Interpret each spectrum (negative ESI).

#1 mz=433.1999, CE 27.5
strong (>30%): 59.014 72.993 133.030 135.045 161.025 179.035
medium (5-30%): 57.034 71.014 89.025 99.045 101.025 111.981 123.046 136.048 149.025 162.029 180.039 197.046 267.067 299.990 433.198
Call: By mass alone: 123.046 C7H7O2-, 101.025 C4H5O3-, 99.045 C5H7O2-, 89.025 C3H5O3-, 72.993 C2HO3-, 71.014 C3H3O2-, 59.014 C2H3O2-, 57.034 C3H5O-. Formula: undetermined. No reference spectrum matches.

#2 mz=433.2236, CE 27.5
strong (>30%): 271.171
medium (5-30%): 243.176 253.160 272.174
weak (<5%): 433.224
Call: C24H33O7-; most likely C24H34O7 as [M-H]-. No structure assigned.
Annotated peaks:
m/z 243.176 C17H23O- loss of C7H10O6
m/z 253.160 C18H21O- loss of C6H12O6
m/z 271.171 C18H23O2- loss of C6H10O5
m/z 433.224 C24H33O7- precursor

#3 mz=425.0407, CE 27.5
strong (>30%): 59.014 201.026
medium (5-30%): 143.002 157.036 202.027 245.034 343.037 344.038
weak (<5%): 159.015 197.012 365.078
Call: By mass alone: 59.014 C2H3O2-. Tentative formulas, best first: C15H13N4O9S- (87% of fragment height). The first would be C15H14N4O9S as [M-H]-. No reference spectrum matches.

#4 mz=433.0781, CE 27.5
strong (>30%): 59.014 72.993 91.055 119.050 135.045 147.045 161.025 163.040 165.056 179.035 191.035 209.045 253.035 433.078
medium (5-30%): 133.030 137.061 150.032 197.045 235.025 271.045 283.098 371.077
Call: [M-H]- of C20H18O11, probably Fukinolic acid, O=C(C=Cc1ccc(O)c(O)c1)OC(C(=O)O)C(O)(Cc1ccc(O)c(O)c1)C(=O)O. Likely class: Cinnamic acids and derivatives.
Structure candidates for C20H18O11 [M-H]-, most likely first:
Fukinolic acid, O=C(C=Cc1ccc(O)c(O)c1)OC(C(=O)O)C(O)(Cc1ccc(O)c(O)c1)C(=O)O, p=0.75
O=C(C=Cc1ccc(O)c(O)c1)OC(Cc1ccc(O)c(O)c1)(C(=O)O)C(O)C(=O)O (in silico), p=0.03
other, p=0.22
Annotated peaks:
m/z 59.014 C2H3O2- acetate or sugar cross-ring ion
m/z 72.993 C2HO3-
m/z 91.055 C7H7-
m/z 119.050 C8H7O-
m/z 133.030 C8H5O2- (*C=Cc1ccc(O)c(O)c1)
m/z 135.045 C8H7O2- (*C=Cc1ccc(O)c(O)c1)
m/z 137.061 C8H9O2-
m/z 147.045 C9H7O2-
m/z 161.025 C9H5O3- (*C(=O)C=Cc1ccc(O)c(O)c1)
m/z 163.040 C9H7O3- coumarate
m/z 165.056 C9H9O3-
m/z 179.035 C9H7O4- caffeate
m/z 191.035 C10H7O4-
m/z 197.045 C9H9O5- (*C(O)(Cc1ccc(O)c(O)c1)C(=O)O)
m/z 209.045 C10H9O5-
m/z 235.025 C11H7O6- (*C(OC(=O)C=Cc1ccc(O)c(O)c1)C(=O)O)
m/z 253.035 C11H9O7- (*C(C(=O)O)C(O)(Cc1ccc(O)c(O)c1)C(=O)O)
m/z 271.045 C11H11O8- (*OC(C(=O)O)C(O)(Cc1ccc(O)c(O)c1)C(=O)O)
m/z 283.098 C17H15O4- loss of C3H2O7
m/z 371.077 C19H15O8- loss of CH2O3
m/z 433.078 C20H17O11- precursor

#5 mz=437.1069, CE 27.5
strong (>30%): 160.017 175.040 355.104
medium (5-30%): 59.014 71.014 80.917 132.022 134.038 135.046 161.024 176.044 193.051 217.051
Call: Ion formula probably C20H21O11-.
Annotated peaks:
m/z 59.014 C2H3O2-
m/z 71.014 C3H3O2-
m/z 134.038 C8H6O2-•
m/z 135.046 C8H7O2-
m/z 161.024 C9H5O3-
m/z 175.040 C10H7O3-
m/z 193.051 C10H9O4-
m/z 217.051 C12H9O4-
m/z 355.104 C16H19O9- loss of C4H2O2

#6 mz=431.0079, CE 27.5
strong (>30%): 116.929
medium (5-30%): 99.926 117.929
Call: Reads as inorganic or metal-containing ion.

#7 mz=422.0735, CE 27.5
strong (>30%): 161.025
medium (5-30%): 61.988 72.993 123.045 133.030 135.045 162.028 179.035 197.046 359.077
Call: Tentative formulas, best first: C18H16NO11- (81% of fragment height). Under C18H16NO11-: peaks explained: 197.046 C9H9O5-, 179.035 C9H7O4-, 161.025 C9H5O3-, 135.045 C8H7O2-, 133.030 C8H5O2-, 123.045 C7H7O2-, 72.993 C2HO3-. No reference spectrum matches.

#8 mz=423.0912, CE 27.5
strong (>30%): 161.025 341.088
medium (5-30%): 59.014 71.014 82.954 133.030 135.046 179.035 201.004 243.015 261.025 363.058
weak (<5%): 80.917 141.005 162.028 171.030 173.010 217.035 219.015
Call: By mass alone: 71.014 C3H3O2-, 59.014 C2H3O2-. Formula: undetermined. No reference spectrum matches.

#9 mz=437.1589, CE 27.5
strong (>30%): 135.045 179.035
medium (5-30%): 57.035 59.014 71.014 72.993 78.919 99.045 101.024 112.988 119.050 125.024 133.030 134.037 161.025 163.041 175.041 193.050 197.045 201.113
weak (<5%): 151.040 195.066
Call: By mass alone: 125.024 C6H5O3-, 119.050 C8H7O-, 101.024 C4H5O3-, 99.045 C5H7O2-, 72.993 C2HO3-, 71.014 C3H3O2-, 59.014 C2H3O2-, 57.035 C3H5O-. Formula: undetermined. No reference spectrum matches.

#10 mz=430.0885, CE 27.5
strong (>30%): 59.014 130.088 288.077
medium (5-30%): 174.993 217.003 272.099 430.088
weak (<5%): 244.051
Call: By mass alone: 130.088 C6H12NO2-, 59.014 C2H3O2-. Formula: undetermined. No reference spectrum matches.

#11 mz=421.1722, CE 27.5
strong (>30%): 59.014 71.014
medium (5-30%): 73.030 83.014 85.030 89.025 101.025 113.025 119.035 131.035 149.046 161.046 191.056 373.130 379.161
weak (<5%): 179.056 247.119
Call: C18H29O11-; most likely C18H30O11 as [M-H]-. No structure assigned.
Annotated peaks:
m/z 59.014 C2H3O2-
m/z 71.014 C3H3O2-
m/z 73.030 C3H5O2-
m/z 83.014 C4H3O2-
m/z 85.030 C4H5O2-
m/z 89.025 C3H5O3-
m/z 101.025 C4H5O3-
m/z 113.025 C5H5O3-
m/z 119.035 C4H7O4-
m/z 131.035 C5H7O4-
m/z 149.046 C5H9O5-
m/z 161.046 C6H9O5-
m/z 179.056 C6H11O6-
m/z 191.056 C7H11O6-
m/z 247.119 C11H19O6- loss of C7H10O5
m/z 379.161 C16H27O10- loss of C2H2O

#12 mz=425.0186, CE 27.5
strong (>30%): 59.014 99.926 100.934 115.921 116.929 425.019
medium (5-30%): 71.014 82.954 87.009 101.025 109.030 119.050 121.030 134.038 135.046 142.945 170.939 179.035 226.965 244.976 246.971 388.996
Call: Reads as inorganic or metal-containing ion.

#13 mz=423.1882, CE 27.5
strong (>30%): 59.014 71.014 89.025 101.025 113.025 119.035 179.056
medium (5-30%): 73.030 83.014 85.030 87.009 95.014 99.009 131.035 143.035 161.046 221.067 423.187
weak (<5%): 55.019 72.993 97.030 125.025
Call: C18H31O11-; most likely C18H32O11 as [M-H]-. No structure assigned.
Annotated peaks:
m/z 55.019 C3H3O-
m/z 59.014 C2H3O2-
m/z 71.014 C3H3O2-
m/z 72.993 C2HO3-
m/z 73.030 C3H5O2-
m/z 83.014 C4H3O2-
m/z 85.030 C4H5O2-
m/z 87.009 C3H3O3-
m/z 89.025 C3H5O3-
m/z 95.014 C5H3O2-
m/z 97.030 C5H5O2-
m/z 99.009 C4H3O3-
m/z 101.025 C4H5O3-
m/z 113.025 C5H5O3-
m/z 119.035 C4H7O4-
m/z 125.025 C6H5O3-
m/z 131.035 C5H7O4-
m/z 143.035 C6H7O4-
m/z 161.046 C6H9O5-
m/z 179.056 C6H11O6-
m/z 221.067 C8H13O7-
m/z 423.187 C18H31O11- precursor

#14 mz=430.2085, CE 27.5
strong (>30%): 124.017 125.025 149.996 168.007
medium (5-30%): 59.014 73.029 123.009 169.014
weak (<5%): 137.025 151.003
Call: Tentative formulas, best first: C20H32NO9- (95% of fragment height). The first would be C20H33NO9 as [M-H]-. Under C20H32NO9-: peaks explained: 169.014 C7H5O5-, 137.025 C7H5O3-, 125.025 C6H5O3-, 73.029 C3H5O2-, 59.014 C2H3O2-. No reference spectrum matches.

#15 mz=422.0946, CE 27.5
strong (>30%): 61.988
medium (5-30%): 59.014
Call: By mass alone: 59.014 C2H3O2-. Tentative formulas, best first: C15H20NO13- (51% of fragment height); C16H24NO8S2- (56% of fragment height). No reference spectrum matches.

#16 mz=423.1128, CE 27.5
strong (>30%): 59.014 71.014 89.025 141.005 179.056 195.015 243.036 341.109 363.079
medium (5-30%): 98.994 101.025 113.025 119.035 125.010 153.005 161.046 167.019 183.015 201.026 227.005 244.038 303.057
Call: By mass alone: 119.035 C4H7O4-, 113.025 C5H5O3-, 101.025 C4H5O3-, 89.025 C3H5O3-, 71.014 C3H3O2-, 59.014 C2H3O2-. Often a marker: 113.025 (hexuronic acid or hexose fragment), 89.025 (lactate); isomers are possible. Formula: undetermined. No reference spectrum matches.

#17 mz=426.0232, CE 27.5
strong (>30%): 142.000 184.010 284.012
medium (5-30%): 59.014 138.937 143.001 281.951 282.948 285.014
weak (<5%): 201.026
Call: By mass alone: 59.014 C2H3O2-. Formula: undetermined. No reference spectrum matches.

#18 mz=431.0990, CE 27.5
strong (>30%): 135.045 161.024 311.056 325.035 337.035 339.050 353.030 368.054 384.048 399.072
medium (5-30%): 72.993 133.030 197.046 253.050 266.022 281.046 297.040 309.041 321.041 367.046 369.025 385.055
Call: Ion formula probably C21H19O10-.
Annotated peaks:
m/z 72.993 C2HO3-
m/z 133.030 C8H5O2-
m/z 135.045 C8H7O2-
m/z 161.024 C9H5O3-
m/z 197.046 C9H9O5-
m/z 281.046 C16H9O5- loss of C5H10O5
m/z 297.040 C16H9O6- loss of C5H10O4
m/z 309.041 C17H9O6- loss of C4H10O4
m/z 311.056 C17H11O6- loss of C4H8O4
m/z 325.035 C17H9O7- loss of C4H10O3
m/z 367.046 C19H11O8- loss of C2H8O2
m/z 368.054 C19H12O8-•
m/z 384.048 C19H12O9-•
m/z 399.072 C20H15O9- loss of CH4O

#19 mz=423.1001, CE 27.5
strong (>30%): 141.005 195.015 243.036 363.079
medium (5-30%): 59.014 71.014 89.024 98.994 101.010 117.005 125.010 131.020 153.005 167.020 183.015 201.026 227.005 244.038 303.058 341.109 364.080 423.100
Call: Losses from the precursor: C2H4O2 to 363.079, C6H12O6 to 243.036, C12H20O10 to 98.994. By mass alone: 89.024 C3H5O3-, 71.014 C3H3O2-, 59.014 C2H3O2-. Formula: undetermined. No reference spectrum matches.

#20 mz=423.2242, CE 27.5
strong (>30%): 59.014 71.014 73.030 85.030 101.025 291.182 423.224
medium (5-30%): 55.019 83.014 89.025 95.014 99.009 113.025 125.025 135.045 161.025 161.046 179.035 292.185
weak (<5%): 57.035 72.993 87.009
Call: [M-H]- of C19H36O10; a weak lead is CCCCCCCCOC1OC(COC2OCC(O)C(O)C2O)C(O)C(O)C1O or something close to it. Likely class: Fatty Acyls.
Annotated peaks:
m/z 55.019 C3H3O-
m/z 57.035 C3H5O-
m/z 59.014 C2H3O2-
m/z 71.014 C3H3O2-
m/z 72.993 C2HO3-
m/z 73.030 C3H5O2-
m/z 83.014 C4H3O2-
m/z 85.030 C4H5O2-
m/z 87.009 C3H3O3-
m/z 89.025 C3H5O3-
m/z 95.014 C5H3O2-
m/z 99.009 C4H3O3-
m/z 101.025 C4H5O3-
m/z 113.025 C5H5O3-
m/z 125.025 C6H5O3-
m/z 135.045 C8H7O2-
m/z 161.025 C9H5O3-
m/z 161.046 C6H9O5-
m/z 179.035 C9H7O4-
m/z 291.182 C14H27O6- loss of C5H8O4
m/z 423.224 C19H35O10- precursor

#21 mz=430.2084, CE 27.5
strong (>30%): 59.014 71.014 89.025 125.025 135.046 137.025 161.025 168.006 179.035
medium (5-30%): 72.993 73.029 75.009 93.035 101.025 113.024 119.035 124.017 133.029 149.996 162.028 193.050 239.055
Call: Ion formula probably C20H32NO9-.
Annotated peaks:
m/z 59.014 C2H3O2-
m/z 71.014 C3H3O2-
m/z 72.993 C2HO3-
m/z 73.029 C3H5O2-
m/z 75.009 C2H3O3-
m/z 89.025 C3H5O3-
m/z 93.035 C6H5O-
m/z 101.025 C4H5O3-
m/z 113.024 C5H5O3-
m/z 119.035 C4H7O4-
m/z 124.017 C6H4O3-•
m/z 125.025 C6H5O3-
m/z 133.029 C8H5O2-
m/z 135.046 C8H7O2-
m/z 137.025 C7H5O3-
m/z 161.025 C9H5O3-
m/z 168.006 C7H4O5-•
m/z 179.035 C9H7O4-
m/z 193.050 C10H9O4-
m/z 239.055 C11H11O6- loss of C9H21NO3

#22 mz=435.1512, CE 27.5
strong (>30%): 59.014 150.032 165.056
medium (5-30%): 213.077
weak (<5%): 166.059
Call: [M+CH3COO]- of C16H24O10; a weak lead is COc1cc(C(O)C(O)CO)ccc1OC1OC(CO)C(O)C(O)C1O or something close to it. Likely class: Organooxygen compounds.
Structure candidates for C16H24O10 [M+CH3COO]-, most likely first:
COc1cc(C(O)C(O)CO)ccc1OC1OC(CO)C(O)C(O)C1O, p=0.57
other, p=0.43
Annotated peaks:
m/z 59.014 C2H3O2-
m/z 150.032 C8H6O3-•
m/z 165.056 C9H9O3-
m/z 213.077 C10H13O5-
